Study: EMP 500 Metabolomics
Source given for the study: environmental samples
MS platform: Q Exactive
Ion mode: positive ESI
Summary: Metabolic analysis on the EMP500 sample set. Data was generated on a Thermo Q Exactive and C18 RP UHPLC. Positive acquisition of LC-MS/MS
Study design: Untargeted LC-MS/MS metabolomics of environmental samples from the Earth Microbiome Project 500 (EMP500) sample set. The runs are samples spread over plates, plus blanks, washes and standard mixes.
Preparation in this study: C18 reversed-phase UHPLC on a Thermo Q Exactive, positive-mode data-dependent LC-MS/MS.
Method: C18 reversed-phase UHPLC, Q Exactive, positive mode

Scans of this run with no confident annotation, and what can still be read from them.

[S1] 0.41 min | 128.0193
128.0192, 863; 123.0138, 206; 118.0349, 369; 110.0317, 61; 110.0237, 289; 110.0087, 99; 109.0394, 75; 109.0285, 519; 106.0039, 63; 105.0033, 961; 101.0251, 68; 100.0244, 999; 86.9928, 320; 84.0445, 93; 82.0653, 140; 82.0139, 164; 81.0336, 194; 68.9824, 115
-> Likely magnesium adduct ion: MgC3H6NO3+. Confidence 0.73.

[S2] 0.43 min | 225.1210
225.1212, 999 precursor; 220.9817, 23; 219.9845, 30; 209.0922, 77; 208.0966, 16; 202.9930, 19; 193.0721, 28; 192.0881, 50; 181.0973, 30; 176.0706, 19; 174.9758, 74; 164.9207, 59; 156.9649, 35; 154.0838, 56 C6H13NNaO2+ (C3H5NO lost); 154.0478, 39 C5H9NNaO3+ (C4H9N lost); 150.0918, 17 C9H12NO+ (H6NNaO2 lost); 143.0336, 17; 137.0455, 26; 120.0806, 39 C8H10N+; 116.9927, 35; 112.0369, 254 C3H7NNaO2+; 104.9924, 54; 99.0442, 42 C5H7O2+; 86.0966, 22 C5H12N+; 84.0446, 17 C4H6NO+; 82.0653, 28 C5H8N+; 70.0654, 76 C4H8N+; 69.0339, 23 C4H5O+
-> Tentative composition C9H18N2NaO3+. Confidence 0.59.
Chance of each structure for C9H18N2O3 [M+Na]+: Leu-ala, CC(C)CC(N)C(=O)NC(C)C(=O)O 0.22; Ala-Leu, CC(C)CC(NC(=O)C(C)N)C(=O)O 0.07; something else 0.71

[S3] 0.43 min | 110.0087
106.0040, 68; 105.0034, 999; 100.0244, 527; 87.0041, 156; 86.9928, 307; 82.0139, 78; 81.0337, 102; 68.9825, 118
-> Likely magnesium adduct ion: MgC3H4NO2+. Confidence 0.96.

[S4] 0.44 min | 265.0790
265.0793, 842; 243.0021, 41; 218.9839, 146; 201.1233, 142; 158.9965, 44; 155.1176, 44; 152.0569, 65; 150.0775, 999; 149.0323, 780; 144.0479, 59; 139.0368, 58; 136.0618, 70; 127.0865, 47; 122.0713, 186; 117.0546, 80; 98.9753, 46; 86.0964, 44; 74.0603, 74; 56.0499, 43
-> Composition C10H14N2NaO5+; not identified further.

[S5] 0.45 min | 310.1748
310.1748, 550 precursor; 293.1111, 99; 292.1289, 181; 247.1076, 178 C13H15N2O3+ (C2H9NO lost); 239.0515, 69; 231.0466, 47; 214.1270, 53; 213.1236, 999 C10H17N2O3+ (C5H7NO lost); 213.0358, 164; 203.0522, 69; 195.1129, 159 C10H15N2O2+; 182.0814, 221 C9H12NO3+; 167.1183, 52 C9H15N2O+; 165.0548, 131 C9H9O3+; 136.0758, 358 C8H10NO+; 126.0550, 234 C6H8NO2+; 120.0809, 68 C8H10N+; 117.0547, 72 C5H9O3+; 116.0707, 200 C5H10NO2+; 98.0601, 194 C5H8NO+; 88.1122, 92 C5H14N+; 84.0445, 148 C4H6NO+; 83.0605, 131 C4H7N2+; 70.0655, 793 C4H8N+
-> Tentatively Pro-Pro-Pro, O=C(O)C1CCCN1C(=O)C1CCCN1C(=O)C1CCCN1 or a related isomer (C15H23N3O4, [M+H]+). Likely class: Polypeptides. Confidence 0.68.
Chance of each structure for C15H23N3O4 [M+H]+: Pro-Pro-Pro, O=C(O)C1CCCN1C(=O)C1CCCN1C(=O)C1CCCN1 0.68; something else 0.32

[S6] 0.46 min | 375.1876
357.1771, 58 C15H25N4O6+ (H2O lost); 245.0768, 65 C9H13N2O6+; 229.1185, 88 C10H17N2O4+; 228.1349, 79 C10H18N3O3+; 215.1393, 173 C10H19N2O3+; 201.1235, 261 C9H17N2O3+; 200.1400, 145 C9H18N3O2+; 199.1441, 60 C10H19N2O2+; 199.0802, 71; 198.0762, 276 C9H12NO4+; 197.1286, 202 C10H17N2O2+; 196.1445, 101 C10H18N3O+; 183.1129, 119 C9H15N2O2+; 171.1493, 81 C9H19N2O+; 148.0606, 107 C5H10NO4+; 147.0765, 120 C5H11N2O3+; 134.0449, 220 C4H8NO4+; 130.0500, 89 C5H8NO3+; 129.1023, 182 C6H13N2O+; 129.0660, 90 C5H9N2O2+; 124.0394, 144 C6H6NO2+; 102.0550, 95 C4H8NO2+; 88.0394, 81 C3H6NO2+; 86.0965, 999 C5H12N+; 84.0809, 134 C5H10N+; 84.0445, 144 C4H6NO+; 72.0811, 210 C4H10N+; 70.0655, 74 C4H8N+
-> C15H27N4O7+; most likely C15H26N4O7 as [M+H]+. No structure assigned. Confidence 0.79.
Chance of each structure for C15H26N4O7 [M+H]+: Asp-Ile-Gln, CCC(C)C(NC(=O)C(N)CC(=O)O)C(=O)NC(CCC(N)=O)C(=O)O 0.11; Leu-Asp-Gln, CC(C)CC(N)C(=O)NC(CC(=O)O)C(=O)NC(CCC(N)=O)C(=O)O 0.09; CC(C)CC(NC(=O)C(N)CC(=O)O)C(=O)NC(CCC(=O)O)C(N)=O 0.06; Asp-Leu-Gln, CC(C)CC(NC(=O)C(N)CC(=O)O)C(=O)NC(CCC(N)=O)C(=O)O 0.05; something else 0.69

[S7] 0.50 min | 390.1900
259.0921, 114 C10H15N2O6+; 243.1337, 200 C11H19N2O4+; 242.1502, 40 C11H20N3O3+; 241.0822, 59 C10H13N2O5+; 240.1343, 51 C11H18N3O3+; 225.1236, 91 C11H17N2O3+; 215.1393, 508 C10H19N2O3+; 197.1286, 381 C10H17N2O2+; 196.1446, 70 C10H18N3O+; 148.0605, 565 C5H10NO4+; 130.0500, 202 C5H8NO3+; 129.1023, 191 C6H13N2O+; 129.0658, 115 C5H9N2O2+; 102.0550, 279 C4H8NO2+; 88.1121, 129 C5H14N+; 86.0965, 999 C5H12N+; 84.0809, 91 C5H10N+; 84.0445, 261 C4H6NO+; 72.0810, 59 C4H10N+
-> Tentatively Glu-Leu-Glu, CC(C)CC(NC(=O)C(N)CCC(=O)O)C(=O)NC(CCC(=O)O)C(=O)O or a related isomer (C16H27N3O8, [M+H]+). Likely class: Polypeptides. Confidence 0.61.
Chance of each structure for C16H27N3O8 [M+H]+: Glu-Leu-Glu, CC(C)CC(NC(=O)C(N)CCC(=O)O)C(=O)NC(CCC(=O)O)C(=O)O 0.61; Glu-Ile-Glu, CCC(C)C(NC(=O)C(N)CCC(=O)O)C(=O)NC(CCC(=O)O)C(=O)O 0.04; something else 0.35

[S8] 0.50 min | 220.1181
220.1179, 336 precursor; 202.1075, 320 C9H16NO4+ (H2O lost); 201.1234, 48; 184.0969, 233 C9H14NO3+ (2 H2O lost); 174.1318, 63; 173.1286, 413; 160.0761, 82; 144.1018, 56 C7H14NO2+ (C2H4O3 lost); 142.0864, 73 C7H12NO2+ (C2H6O3 lost); 133.1055, 60; 132.1020, 513 C6H14NO2+ (C3H4O3 lost); 124.0757, 110 C7H10NO+ (C2H8O4 lost); 120.0575, 57; 116.0343, 165 C4H6NO3+ from *C(=O)NCCC(=O)O; 103.0754, 81 C5H11O2+ from *C(O)C(C)(C)CO; 98.0237, 67 C4H4NO2+; 95.0491, 44 C6H7O+; 90.0550, 999 C3H8NO2+; 87.0998, 52; 86.0965, 517 C5H12N+; 85.0649, 86 C5H9O+; 85.0285, 41 C4H5O2+; 72.0811, 88 C4H10N+; 72.0447, 88 C3H6NO+; 69.0702, 50 C5H9+; 60.0448, 607 C2H6NO+
-> [M+H]+ of C9H17NO5, probably pantothenic acid, CC(C)(CO)C(O)C(=O)NCCC(=O)O. Confidence 0.83.
Chance of each structure for C9H17NO5 [M+H]+: pantothenic acid, CC(C)(CO)C(O)C(=O)NCCC(=O)O 0.83; something else 0.17

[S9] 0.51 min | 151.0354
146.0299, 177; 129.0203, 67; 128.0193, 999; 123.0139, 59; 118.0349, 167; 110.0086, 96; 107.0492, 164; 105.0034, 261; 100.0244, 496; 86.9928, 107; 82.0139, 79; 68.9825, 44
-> Likely magnesium adduct ion: MgC5H7N2O2+. Confidence 0.79.

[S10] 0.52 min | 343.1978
343.1992, 85 precursor; 325.1872, 52 C15H25N4O4+ (H2O lost); 231.0975, 117 C9H15N2O5+; 230.1136, 440 C9H16N3O4+; 229.1186, 52 C10H17N2O4+; 228.1344, 205 C10H18N3O3+; 213.0873, 81 C9H13N2O4+; 211.1441, 78 C11H19N2O2+; 211.1082, 69 C10H15N2O3+; 209.0922, 150 C10H13N2O3+; 201.1232, 97 C9H17N2O3+; 200.1398, 65 C9H18N3O2+; 196.0602, 80 C9H10NO4+; 183.1493, 115 C10H19N2O+; 183.1130, 111 C9H15N2O2+; 181.0971, 169 C9H13N2O2+; 181.0495, 59 C9H9O4+; 155.0816, 83 C7H11N2O2+; 133.0608, 68 C4H9N2O3+; 129.1023, 181 C6H13N2O+; 127.0865, 61 C6H11N2O+; 118.0863, 149 C5H12NO2+; 116.0706, 539 C5H10NO2+; 110.0715, 73 C5H8N3+; 86.0965, 411 C5H12N+; 84.0445, 52 C4H6NO+; 72.0811, 385 C4H10N+; 70.0654, 999 C4H8N+
-> Tentatively Leu-Asn-Pro, CC(C)CC(N)C(=O)NC(CC(N)=O)C(=O)N1CCCC1C(=O)O or a related isomer (C15H26N4O5, [M+H]+). Confidence 0.51.
Chance of each structure for C15H26N4O5 [M+H]+: Leu-Asn-Pro, CC(C)CC(N)C(=O)NC(CC(N)=O)C(=O)N1CCCC1C(=O)O 0.12; Ile-Asn-Pro, CCC(C)C(N)C(=O)NC(CC(N)=O)C(=O)N1CCCC1C(=O)O 0.06; something else 0.82

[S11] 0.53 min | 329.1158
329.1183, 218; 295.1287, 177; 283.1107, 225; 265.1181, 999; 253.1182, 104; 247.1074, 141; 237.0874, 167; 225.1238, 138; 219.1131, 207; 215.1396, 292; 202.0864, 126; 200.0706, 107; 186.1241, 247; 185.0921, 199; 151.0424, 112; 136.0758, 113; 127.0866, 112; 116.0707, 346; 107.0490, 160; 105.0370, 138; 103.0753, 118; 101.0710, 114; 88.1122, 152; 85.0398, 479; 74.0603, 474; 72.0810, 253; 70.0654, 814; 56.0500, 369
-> Neutral losses: H2S to 295.1287, CH2O2 to 283.1107. Formula candidates: C14H21N2O5S+, score 0.60. The first would be C14H20N2O5S as [M+H]+. Assuming C14H21N2O5S+: peaks explained: 295.1287 C14H19N2O5+, 283.1107 C13H19N2O3S+, 265.1181 C13H17N2O4+, 253.1182 C12H17N2O4+, 247.1074 C13H15N2O3+, 237.0874 C11H13N2O4+, 225.1238 C11H17N2O3+, 219.1131 C12H15N2O2+, 215.1396 C10H19N2O3+, 202.0864 C12H12NO2+, 200.0706 C12H10NO2+, 185.0921 C8H13N2O3+, 151.0424 C5H11O3S+, 136.0758 C8H10NO+, 127.0866 C6H11N2O+, 116.0707 C5H10NO2+, 107.0490 C7H7O+, 105.0370 C4H9OS+, 103.0753 C5H11O2+, 101.0710 C4H9N2O+, 88.1122 C5H14N+, 85.0398 C3H5N2O+, 74.0603 C3H8NO+, 72.0810 C4H10N+, 70.0654 C4H8N+, 56.0500 C3H6N+.

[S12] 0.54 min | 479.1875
204.0869, 446 C8H14NO5+; 186.0763, 313 C8H12NO4+; 179.0703, 104 C10H11O3+; 168.0657, 331 C8H10NO3+; 144.0656, 201 C6H10NO3+; 138.0550, 999 C7H8NO2+; 126.0551, 227 C6H8NO2+; 120.0809, 49 C8H10N+; 86.0965, 64 C5H12N+; 84.0447, 47 C4H6NO+
-> [M+H-H2O]+ of C19H32N2O13; probably (NAG)(NAM)-None, CC(=O)NC1C(OC2C(CO)OC(O)C(NC(C)=O)C2OC(C)C(=O)O)OC(CO)C(O)C1O or a near isomer. Likely class: Organooxygen compounds. Confidence 0.81.
Chance of each structure: (NAG)(NAM)-None, CC(=O)NC1C(OC2C(CO)OC(O)C(NC(C)=O)C2OC(C)C(=O)O)OC(CO)C(O)C1O as [M+H-H2O]+ 0.48; (NAG)(anNAM)-None, CC(=O)NC1C(OC2C3COC(O3)C(NC(C)=O)C2OC(C)C(=O)O)OC(CO)C(O)C1O as [M+H]+ 0.07; beta-MurNAc-(1->4)-GlcpNAc, CC(=O)NC1C(O)OC(CO)C(OC2OC(CO)C(O)C(OC(C)C(=O)O)C2NC(C)=O)C1O as [M+H-H2O]+ 0.07; CC(=O)NC1C(OC(=O)C(C)OC2C(O)C(CO)OC(O)C2NC(C)=O)OC(CO)C(O)C1O as [M+H-H2O]+ 0.03; something else 0.35

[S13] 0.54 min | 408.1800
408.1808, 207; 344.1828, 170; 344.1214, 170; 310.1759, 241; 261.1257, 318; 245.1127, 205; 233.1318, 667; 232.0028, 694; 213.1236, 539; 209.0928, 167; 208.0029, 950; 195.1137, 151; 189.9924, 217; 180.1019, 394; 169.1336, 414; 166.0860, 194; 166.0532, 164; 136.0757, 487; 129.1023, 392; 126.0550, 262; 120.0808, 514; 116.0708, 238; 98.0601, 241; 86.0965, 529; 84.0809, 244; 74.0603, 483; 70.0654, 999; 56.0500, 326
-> Small ions: 120.0808 C8H10N+, 116.0708 C5H10NO2+, 86.0965 C5H12N+, 84.0809 C5H10N+, 74.0603 C3H8NO+, 70.0654 C4H8N+, 56.0500 C3H6N+. Commonly read as 120.0808 (phenylalanine immonium), 86.0965 (leucine or isoleucine immonium), 84.0809 (lysine or pipecolate immonium), though other structures fit. Formula candidates: C16H30N3O7S+, score 0.18.

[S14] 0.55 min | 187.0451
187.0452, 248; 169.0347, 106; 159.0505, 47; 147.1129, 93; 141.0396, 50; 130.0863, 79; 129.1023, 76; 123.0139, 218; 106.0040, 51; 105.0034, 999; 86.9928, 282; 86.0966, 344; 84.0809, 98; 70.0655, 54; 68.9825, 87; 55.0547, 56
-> Neutral losses: H2O to 169.0347.

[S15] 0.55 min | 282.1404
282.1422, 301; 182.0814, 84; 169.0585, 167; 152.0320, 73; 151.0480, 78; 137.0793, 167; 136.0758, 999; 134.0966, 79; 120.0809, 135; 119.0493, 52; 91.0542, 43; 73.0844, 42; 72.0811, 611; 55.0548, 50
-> Small ions: 72.0811 C4H10N+, 55.0548 C4H7+.

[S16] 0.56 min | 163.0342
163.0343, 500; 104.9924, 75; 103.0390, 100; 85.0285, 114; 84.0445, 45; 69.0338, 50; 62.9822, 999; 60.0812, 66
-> Likely inorganic or metal-containing ion. Confidence 0.80.

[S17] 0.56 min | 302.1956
302.1955, 999 precursor; 221.0692, 30; 204.0633, 36; 203.0581, 36; 202.1074, 536 C9H16NO4+; 187.1078, 53; 163.0343, 249; 162.0762, 173 C6H12NO4+; 159.1129, 181; 145.0496, 116 C6H9O4+; 123.1168, 194 C9H15+; 116.0706, 354 C5H10NO2+; 102.0914, 676 C5H12NO+; 86.0965, 69 C5H12N+; 85.0649, 47 C5H9O+; 84.0810, 50 C5H10N+; 81.0701, 59 C6H9+; 72.0811, 56 C4H10N+; 70.0654, 124 C4H8N+; 62.0604, 48 C2H8NO+
-> Tentatively CC1(C)CC(O)CC(C)(C)N1CCOC(=O)CCC(=O)O or a related isomer (C15H27NO5, [M+H]+). Confidence 0.51.
Chance of each structure for C15H27NO5 [M+H]+: CC1(C)CC(O)CC(C)(C)N1CCOC(=O)CCC(=O)O 0.35; CC1(C)CC(OC(=O)CCC(=O)O)CC(C)(C)N1CCO 0.05; CC1(C)CC(O)CC(C)(C)N1CCOC(=O)CCOC=O 0.03; something else 0.57

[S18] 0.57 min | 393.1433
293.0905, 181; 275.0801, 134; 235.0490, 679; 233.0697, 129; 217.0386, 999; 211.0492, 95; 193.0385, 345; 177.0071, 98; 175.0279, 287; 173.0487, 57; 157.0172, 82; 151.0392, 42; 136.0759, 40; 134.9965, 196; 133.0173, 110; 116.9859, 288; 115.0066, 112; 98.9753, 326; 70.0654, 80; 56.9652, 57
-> Likely calcium adduct ion: CaC15H29O9+. Confidence 0.76.

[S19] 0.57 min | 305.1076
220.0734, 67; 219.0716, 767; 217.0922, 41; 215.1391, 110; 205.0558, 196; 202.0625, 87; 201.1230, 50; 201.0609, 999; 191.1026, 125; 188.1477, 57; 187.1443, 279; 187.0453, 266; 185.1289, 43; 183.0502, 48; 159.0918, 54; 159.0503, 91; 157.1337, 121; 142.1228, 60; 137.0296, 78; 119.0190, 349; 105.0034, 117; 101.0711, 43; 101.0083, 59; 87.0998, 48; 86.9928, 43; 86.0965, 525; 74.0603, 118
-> Small ions: 159.0918 C10H11N2+, 86.0965 C5H12N+, 74.0603 C3H8NO+. Commonly read as 86.0965 (leucine or isoleucine immonium), though other structures fit. Formula candidates: C12H22N2O3PS+, score 0.12.
